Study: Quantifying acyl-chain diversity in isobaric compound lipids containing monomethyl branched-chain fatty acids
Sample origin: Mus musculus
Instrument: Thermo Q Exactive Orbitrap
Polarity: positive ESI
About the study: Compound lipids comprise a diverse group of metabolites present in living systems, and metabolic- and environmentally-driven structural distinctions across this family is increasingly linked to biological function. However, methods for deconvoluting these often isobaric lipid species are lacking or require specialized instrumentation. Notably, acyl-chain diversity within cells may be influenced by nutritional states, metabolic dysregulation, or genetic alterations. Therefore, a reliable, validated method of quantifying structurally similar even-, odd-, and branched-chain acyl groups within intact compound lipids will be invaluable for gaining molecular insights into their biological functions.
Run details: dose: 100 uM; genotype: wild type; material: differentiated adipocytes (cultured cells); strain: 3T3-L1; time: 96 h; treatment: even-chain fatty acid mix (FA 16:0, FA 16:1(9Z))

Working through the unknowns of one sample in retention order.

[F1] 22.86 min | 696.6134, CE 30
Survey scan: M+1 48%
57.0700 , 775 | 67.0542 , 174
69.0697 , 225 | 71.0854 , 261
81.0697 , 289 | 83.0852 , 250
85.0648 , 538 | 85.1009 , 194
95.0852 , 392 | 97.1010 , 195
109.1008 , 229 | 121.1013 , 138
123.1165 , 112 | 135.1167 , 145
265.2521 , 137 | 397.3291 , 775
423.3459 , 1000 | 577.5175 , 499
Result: Best ion formula, uncertain: C42H82NO6+.
Peaks: m/z 57.0700 C4H9+; m/z 67.0542 C5H7+; m/z 69.0697 C5H9+; m/z 71.0854 C5H11+; m/z 81.0697 C6H9+; m/z 83.0852 C6H11+; m/z 85.0648 C5H9O+; m/z 85.1009 C6H13+; m/z 95.0852 C7H11+; m/z 97.1010 C7H13+; m/z 109.1008 C8H13+; m/z 121.1013 C9H13+; m/z 123.1165 C9H15+; m/z 135.1167 C10H15+; m/z 265.2521 C18H33O+; m/z 397.3291 C24H45O4+; m/z 423.3459 C26H47O4+; m/z 577.5175 C37H69O4+

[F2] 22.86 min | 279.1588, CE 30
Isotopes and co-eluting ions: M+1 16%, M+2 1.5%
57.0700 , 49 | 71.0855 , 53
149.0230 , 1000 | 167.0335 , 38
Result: [M+H]+ of C16H22O4; best candidate, uncertain: MEHP, CCCCC(CC)COC(=O)c1ccccc1C(=O)O. Likely class: Benzene and substituted derivatives. Confidence 0.66.
Peaks: m/z 57.0700 C4H9+; m/z 71.0855 C5H11+; m/z 149.0230 C8H5O3+
Structure candidates for C16H22O4 [M+H]+, most likely first: MEHP, CCCCC(CC)COC(=O)c1ccccc1C(=O)O (0.66); Octyl hydrogen phthalate, CCCCCCCCOC(=O)c1ccccc1C(=O)O (0.04); other (0.30)

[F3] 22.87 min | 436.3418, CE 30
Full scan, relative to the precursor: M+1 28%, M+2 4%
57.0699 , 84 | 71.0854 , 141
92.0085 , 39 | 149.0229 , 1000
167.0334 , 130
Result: Ion C26H46NO4+, likely [M+NH4]+ of C26H42O4; structure open. Likely class: Benzene and substituted derivatives. Confidence 0.93.
Peaks: m/z 57.0699 C4H9+; m/z 71.0854 C5H11+; m/z 149.0229 C8H5O3+; m/z 167.0334 C8H7O4+
Structure candidates for C26H42O4 [M+NH4]+, most likely first: Dinonyl phthalate, CCCCCCCCCOC(=O)c1ccccc1C(=O)OCCCCCCCCC (0.11); Octyl decyl phthalate, CCCCCCCCCCOC(=O)c1ccccc1C(=O)OCCCCCCCC (0.05); 1-O-heptyl 2-O-undecyl benzene-1,2-dicarboxylate, CCCCCCCCCCCOC(=O)c1ccccc1C(=O)OCCCCCCC (0.04); bis(2-ethylheptyl) benzene-1,2-dicarboxylate, CCCCCC(CC)COC(=O)c1ccccc1C(=O)OCC(CC)CCCCC (0.03); other (0.77)

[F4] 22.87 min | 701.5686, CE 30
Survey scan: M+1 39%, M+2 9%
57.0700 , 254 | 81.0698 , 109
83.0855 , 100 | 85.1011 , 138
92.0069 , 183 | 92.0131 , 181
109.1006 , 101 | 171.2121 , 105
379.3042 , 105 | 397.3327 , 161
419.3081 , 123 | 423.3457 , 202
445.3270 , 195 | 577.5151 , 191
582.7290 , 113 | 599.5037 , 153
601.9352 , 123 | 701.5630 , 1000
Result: Best ion formula, uncertain: C42H78NaO6+.
Peaks: m/z 57.0700 C4H9+; m/z 81.0698 C6H9+; m/z 83.0855 C6H11+; m/z 85.1011 C6H13+; m/z 109.1006 C8H13+; m/z 379.3042 C20H43O6+; m/z 423.3457 C26H47O4+; m/z 445.3270 C26H46NaO4+; m/z 577.5151 C35H70NaO4+; m/z 599.5037 C39H67O4+; m/z 701.5630 C42H78NaO6+ (precursor)

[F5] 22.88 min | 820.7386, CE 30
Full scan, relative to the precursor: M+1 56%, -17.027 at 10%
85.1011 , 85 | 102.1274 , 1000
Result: Best ion formula, uncertain: C51H98NO6+. Likely class: Glycerolipids. Confidence 0.86.
Peaks: m/z 85.1011 C6H13+

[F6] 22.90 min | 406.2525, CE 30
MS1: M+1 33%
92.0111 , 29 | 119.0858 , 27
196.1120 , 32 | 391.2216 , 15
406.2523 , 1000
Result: [M+H]+ of C30H31N; best candidate, uncertain: diAMS, CC(C)(c1ccccc1)c1ccc(Nc2ccc(C(C)(C)c3ccccc3)cc2)cc1. Likely class: Benzene and substituted derivatives. Confidence 0.68.
Peaks: m/z 119.0858 C9H11+; m/z 196.1120 C14H14N+; m/z 406.2523 C30H32N+ (precursor)
Structure candidates for C30H31N [M+H]+, most likely first: diAMS, CC(C)(c1ccccc1)c1ccc(Nc2ccc(C(C)(C)c3ccccc3)cc2)cc1 (0.68); other (0.32)

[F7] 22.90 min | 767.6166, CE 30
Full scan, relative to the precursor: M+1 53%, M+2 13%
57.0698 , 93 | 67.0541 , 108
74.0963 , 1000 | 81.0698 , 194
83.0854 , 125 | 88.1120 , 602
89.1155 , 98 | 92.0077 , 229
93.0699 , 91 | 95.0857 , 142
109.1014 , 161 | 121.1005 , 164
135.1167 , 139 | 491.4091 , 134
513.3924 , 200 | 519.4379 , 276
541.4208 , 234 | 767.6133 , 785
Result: Best ion formula, uncertain: C47H84NaO6+. Confidence 0.73.
Peaks: m/z 57.0698 C4H9+; m/z 67.0541 C5H7+; m/z 81.0698 C6H9+; m/z 83.0854 C6H11+; m/z 93.0699 C7H9+; m/z 95.0857 C7H11+; m/z 109.1014 C8H13+; m/z 121.1005 C9H13+; m/z 135.1167 C10H15+; m/z 491.4091 C31H55O4+; m/z 513.3924 C33H53O4+; m/z 541.4208 C33H58NaO4+; m/z 767.6133 C47H84NaO6+ (precursor)

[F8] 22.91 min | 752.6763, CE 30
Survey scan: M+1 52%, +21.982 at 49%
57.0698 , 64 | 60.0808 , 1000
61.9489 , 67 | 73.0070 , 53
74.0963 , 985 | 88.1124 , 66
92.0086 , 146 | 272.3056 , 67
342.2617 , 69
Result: Best ion formula, uncertain: C46H90NO6+. Confidence 0.68.
Peaks: m/z 57.0698 C4H9+

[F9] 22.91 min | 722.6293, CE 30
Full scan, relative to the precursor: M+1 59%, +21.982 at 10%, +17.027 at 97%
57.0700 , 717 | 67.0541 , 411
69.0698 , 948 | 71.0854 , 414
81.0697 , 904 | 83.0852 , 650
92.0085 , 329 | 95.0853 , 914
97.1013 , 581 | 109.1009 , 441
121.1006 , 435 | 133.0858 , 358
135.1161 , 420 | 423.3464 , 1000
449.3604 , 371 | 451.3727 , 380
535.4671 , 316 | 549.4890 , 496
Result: Best ion formula, uncertain: C44H84NO6+. Likely class: Glycerolipids. Confidence 0.89.
Peaks: m/z 57.0700 C4H9+; m/z 67.0541 C5H7+; m/z 69.0698 C5H9+; m/z 71.0854 C5H11+; m/z 81.0697 C6H9+; m/z 83.0852 C6H11+; m/z 95.0853 C7H11+; m/z 97.1013 C7H13+; m/z 109.1009 C8H13+; m/z 121.1006 C9H13+; m/z 135.1161 C10H15+; m/z 423.3464 C26H47O4+; m/z 449.3604 C28H49O4+

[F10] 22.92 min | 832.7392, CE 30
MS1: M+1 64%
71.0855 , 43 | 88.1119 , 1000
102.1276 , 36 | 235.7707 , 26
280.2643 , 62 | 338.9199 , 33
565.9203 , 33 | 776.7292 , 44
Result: Best ion formula, uncertain: C52H98NO6+. A better scan would help confirm this. Confidence 0.84.
Peaks: m/z 71.0855 C5H11+; m/z 88.1119 C5H14N+

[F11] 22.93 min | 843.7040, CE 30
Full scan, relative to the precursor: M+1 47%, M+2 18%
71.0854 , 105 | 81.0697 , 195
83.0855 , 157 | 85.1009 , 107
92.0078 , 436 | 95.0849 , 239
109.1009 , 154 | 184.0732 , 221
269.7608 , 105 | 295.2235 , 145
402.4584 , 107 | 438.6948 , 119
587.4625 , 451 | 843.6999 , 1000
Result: Small ions: 109.1009 C8H13+, 95.0849 C7H11+, 85.1009 C6H13+, 83.0855 C6H11+, 81.0697 C6H9+, 71.0854 C5H11+. No formula scored well. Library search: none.

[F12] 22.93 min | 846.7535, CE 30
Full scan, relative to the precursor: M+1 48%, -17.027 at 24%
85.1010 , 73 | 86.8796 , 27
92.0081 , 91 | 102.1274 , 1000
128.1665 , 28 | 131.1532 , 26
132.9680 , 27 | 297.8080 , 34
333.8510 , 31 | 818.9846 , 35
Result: Best ion formula, uncertain: C53H100NO6+. A better scan would help confirm this. Confidence 0.86.
Peaks: m/z 85.1010 C6H13+

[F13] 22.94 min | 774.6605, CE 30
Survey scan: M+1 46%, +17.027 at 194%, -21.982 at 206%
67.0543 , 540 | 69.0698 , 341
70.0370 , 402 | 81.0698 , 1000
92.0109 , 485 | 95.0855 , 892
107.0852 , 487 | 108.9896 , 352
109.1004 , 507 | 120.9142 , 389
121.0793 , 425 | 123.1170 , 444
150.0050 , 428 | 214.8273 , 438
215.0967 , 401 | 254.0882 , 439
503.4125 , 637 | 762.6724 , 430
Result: Best ion formula, uncertain: C48H88NO6+.
Peaks: m/z 67.0543 C5H7+; m/z 69.0698 C5H9+; m/z 81.0698 C6H9+; m/z 95.0855 C7H11+; m/z 107.0852 C8H11+; m/z 109.1004 C8H13+; m/z 123.1170 C9H15+

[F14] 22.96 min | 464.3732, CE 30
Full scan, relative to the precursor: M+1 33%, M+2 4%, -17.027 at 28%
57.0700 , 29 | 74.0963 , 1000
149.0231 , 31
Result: Best ion formula, uncertain: C28H50NO4+. Confidence 0.78.
Peaks: m/z 74.0963 C4H12N+

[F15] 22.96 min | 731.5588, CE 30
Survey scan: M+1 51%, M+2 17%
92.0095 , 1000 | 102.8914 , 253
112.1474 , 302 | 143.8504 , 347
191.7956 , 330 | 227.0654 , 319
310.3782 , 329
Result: Best ion formula, uncertain: C43H80KO6+. This ion alone may not settle the call. Some main peaks are unassigned, so the spectrum may be mixed.

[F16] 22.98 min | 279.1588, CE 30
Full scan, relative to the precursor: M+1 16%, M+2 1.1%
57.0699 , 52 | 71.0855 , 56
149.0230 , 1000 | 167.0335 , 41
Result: [M+H]+ of C16H22O4; best candidate, uncertain: MEHP, CCCCC(CC)COC(=O)c1ccccc1C(=O)O. Likely class: Benzene and substituted derivatives. Confidence 0.67.
Peaks: m/z 57.0699 C4H9+; m/z 71.0855 C5H11+; m/z 149.0230 C8H5O3+; m/z 167.0335 C8H7O4+
Structure candidates for C16H22O4 [M+H]+, most likely first: MEHP, CCCCC(CC)COC(=O)c1ccccc1C(=O)O (0.67); Octyl hydrogen phthalate, CCCCCCCCOC(=O)c1ccccc1C(=O)O (0.04); other (0.29)

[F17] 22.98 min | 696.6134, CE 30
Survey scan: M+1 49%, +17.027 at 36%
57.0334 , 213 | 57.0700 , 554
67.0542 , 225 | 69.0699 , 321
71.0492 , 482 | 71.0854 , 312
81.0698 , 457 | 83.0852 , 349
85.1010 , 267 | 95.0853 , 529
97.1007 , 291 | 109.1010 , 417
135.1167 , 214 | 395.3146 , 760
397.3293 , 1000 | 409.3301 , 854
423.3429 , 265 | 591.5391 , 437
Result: Best ion formula, uncertain: C42H82NO6+.
Peaks: m/z 57.0334 C3H5O+; m/z 57.0700 C4H9+; m/z 67.0542 C5H7+; m/z 69.0699 C5H9+; m/z 71.0492 C4H7O+; m/z 71.0854 C5H11+; m/z 81.0698 C6H9+; m/z 83.0852 C6H11+; m/z 85.1010 C6H13+; m/z 95.0853 C7H11+; m/z 97.1007 C7H13+; m/z 109.1010 C8H13+; m/z 135.1167 C10H15+; m/z 395.3146 C24H43O4+; m/z 397.3293 C24H45O4+; m/z 409.3301 C25H45O4+

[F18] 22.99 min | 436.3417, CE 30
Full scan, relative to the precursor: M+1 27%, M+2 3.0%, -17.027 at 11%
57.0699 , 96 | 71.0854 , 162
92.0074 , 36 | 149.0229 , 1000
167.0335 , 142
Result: Ion C26H46NO4+, likely [M+NH4]+ of C26H42O4; structure open. Likely class: Benzene and substituted derivatives. Confidence 0.93.
Peaks: m/z 57.0699 C4H9+; m/z 71.0854 C5H11+; m/z 149.0229 C8H5O3+; m/z 167.0335 C8H7O4+
Structure candidates for C26H42O4 [M+NH4]+, most likely first: Dinonyl phthalate, CCCCCCCCCOC(=O)c1ccccc1C(=O)OCCCCCCCCC (0.11); Octyl decyl phthalate, CCCCCCCCCCOC(=O)c1ccccc1C(=O)OCCCCCCCC (0.05); 1-O-heptyl 2-O-undecyl benzene-1,2-dicarboxylate, CCCCCCCCCCCOC(=O)c1ccccc1C(=O)OCCCCCCC (0.04); bis(2-ethylheptyl) benzene-1,2-dicarboxylate, CCCCCC(CC)COC(=O)c1ccccc1C(=O)OCC(CC)CCCCC (0.03); other (0.77)

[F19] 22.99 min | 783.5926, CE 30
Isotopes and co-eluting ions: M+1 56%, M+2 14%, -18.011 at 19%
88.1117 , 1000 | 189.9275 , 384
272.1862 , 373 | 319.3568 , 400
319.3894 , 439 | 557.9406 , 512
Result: Best ion formula, uncertain: C47H84KO6+. This ion alone may not settle the call. Some main peaks are unassigned, so the spectrum may be mixed.

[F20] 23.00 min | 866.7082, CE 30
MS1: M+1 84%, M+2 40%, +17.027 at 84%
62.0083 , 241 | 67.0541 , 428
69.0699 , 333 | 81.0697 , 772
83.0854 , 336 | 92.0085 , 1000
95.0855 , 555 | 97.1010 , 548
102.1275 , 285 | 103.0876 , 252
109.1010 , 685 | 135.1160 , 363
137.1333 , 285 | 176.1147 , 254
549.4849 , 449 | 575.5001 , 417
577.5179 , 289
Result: Small ions: 135.1160 C10H15+, 109.1010 C8H13+, 102.1275 C6H16N+, 97.1010 C7H13+, 95.0855 C7H11+, 83.0854 C6H11+, 81.0697 C6H9+, 69.0699 C5H9+, 67.0541 C5H7+. No formula scored well. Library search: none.

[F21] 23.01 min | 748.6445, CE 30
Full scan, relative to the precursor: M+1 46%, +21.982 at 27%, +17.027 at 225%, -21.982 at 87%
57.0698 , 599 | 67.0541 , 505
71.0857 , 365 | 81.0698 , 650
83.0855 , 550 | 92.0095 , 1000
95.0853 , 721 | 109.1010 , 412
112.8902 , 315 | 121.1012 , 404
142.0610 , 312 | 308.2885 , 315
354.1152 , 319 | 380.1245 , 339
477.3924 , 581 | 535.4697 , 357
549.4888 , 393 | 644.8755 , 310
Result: Best ion formula, uncertain: C46H86NO6+.
Peaks: m/z 57.0698 C4H9+; m/z 67.0541 C5H7+; m/z 71.0857 C5H11+; m/z 81.0698 C6H9+; m/z 83.0855 C6H11+; m/z 95.0853 C7H11+; m/z 109.1010 C8H13+; m/z 121.1012 C9H13+; m/z 477.3924 C30H53O4+; m/z 535.4697 C34H63O4+

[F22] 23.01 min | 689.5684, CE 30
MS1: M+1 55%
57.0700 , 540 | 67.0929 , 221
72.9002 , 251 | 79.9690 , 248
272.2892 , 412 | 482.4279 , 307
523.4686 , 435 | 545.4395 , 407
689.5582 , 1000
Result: Best ion formula, uncertain: C41H78NaO6+. A better scan would help confirm this.

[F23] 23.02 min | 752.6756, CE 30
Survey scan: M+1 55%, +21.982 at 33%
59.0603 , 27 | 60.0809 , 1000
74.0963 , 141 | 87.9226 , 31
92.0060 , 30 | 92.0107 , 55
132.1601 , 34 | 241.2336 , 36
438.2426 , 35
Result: Best ion formula, uncertain: C46H90NO6+. Confidence 0.67.
Peaks: m/z 60.0809 C3H10N+; m/z 74.0963 C4H12N+

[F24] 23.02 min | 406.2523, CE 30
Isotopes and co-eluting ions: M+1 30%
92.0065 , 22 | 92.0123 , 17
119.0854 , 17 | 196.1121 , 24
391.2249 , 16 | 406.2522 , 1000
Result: [M+H]+ of C30H31N; best candidate, uncertain: diAMS, CC(C)(c1ccccc1)c1ccc(Nc2ccc(C(C)(C)c3ccccc3)cc2)cc1.

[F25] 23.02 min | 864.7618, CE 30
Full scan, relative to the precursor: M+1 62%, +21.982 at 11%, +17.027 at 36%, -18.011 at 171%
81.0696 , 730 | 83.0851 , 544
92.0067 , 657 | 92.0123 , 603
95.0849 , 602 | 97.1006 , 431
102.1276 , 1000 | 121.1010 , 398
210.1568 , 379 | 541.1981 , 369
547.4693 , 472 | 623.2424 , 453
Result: Best ion formula, uncertain: C53H102NO7+. A better scan would help confirm this. Confidence 0.89.
Peaks: m/z 81.0696 C6H9+; m/z 83.0851 C6H11+; m/z 95.0849 C7H11+; m/z 97.1006 C7H13+; m/z 121.1010 C9H13+; m/z 547.4693 C35H63O4+
